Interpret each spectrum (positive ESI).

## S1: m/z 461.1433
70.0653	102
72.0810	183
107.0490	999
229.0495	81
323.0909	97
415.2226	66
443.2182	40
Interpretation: Small ions: 107.0490 C7H7O+, 72.0810 C4H10N+, 70.0653 C4H8N+. Retention 170 s.

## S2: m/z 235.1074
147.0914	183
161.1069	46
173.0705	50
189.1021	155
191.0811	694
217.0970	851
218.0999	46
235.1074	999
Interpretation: Tentatively 4-(2-hydroxyethyl)-6,7-dimethyl-1H-quinoxaline-2,3-dione, Cc1cc2[nH]c(=O)c(=O)n(CCO)c2cc1C (C12H14N2O3, [M+H]+). Retention 172 s.
Candidates for C12H14N2O3 [M+H]+, with the chance of each: 0.56 4-(2-hydroxyethyl)-6,7-dimethyl-1H-quinoxaline-2,3-dione, Cc1cc2[nH]c(=O)c(=O)n(CCO)c2cc1C; 0.44 not listed
Peaks: 235.1074 C12H15N2O3+ (precursor); 217.0970 C12H13N2O2+ (H2O lost); 191.0811 C10H11N2O2+ (C2H4O lost); 189.1021 C11H13N2O+ (CH2O2 lost); 173.0705 C10H9N2O+ (C2H6O2 lost); 161.1069 C10H13N2+ (C2H2O3 lost); 147.0914 C9H11N2+ (C3H4O3 lost)

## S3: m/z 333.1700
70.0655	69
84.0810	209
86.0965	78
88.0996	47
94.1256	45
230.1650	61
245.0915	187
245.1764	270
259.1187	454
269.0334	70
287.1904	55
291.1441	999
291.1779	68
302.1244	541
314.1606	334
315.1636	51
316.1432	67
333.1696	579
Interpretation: Small ions: 86.0965 C5H12N+, 84.0810 C5H10N+, 70.0655 C4H8N+. Retention 172 s.

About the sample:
Organism: Mus musculus
Mass spectrometer: Q Exactive
Study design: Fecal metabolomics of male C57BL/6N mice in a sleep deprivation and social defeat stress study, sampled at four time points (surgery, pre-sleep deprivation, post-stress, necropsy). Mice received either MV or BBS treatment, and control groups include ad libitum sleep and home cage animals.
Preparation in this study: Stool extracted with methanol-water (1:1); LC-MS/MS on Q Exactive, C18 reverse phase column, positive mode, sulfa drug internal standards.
Time: necropsy
Treatment: BBS (control)
Extract: methanol-water (1:1)
Sleep: sleep deprivation
Method: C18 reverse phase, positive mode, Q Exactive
Latitude and longitude as deposited: 42.06 N, 87.67 W
Material: stool
Strain: C57BL/6N
Title: ONR Primary - Stool
Tags: sleep, GNPS, ONR, Stool, Metabolomics
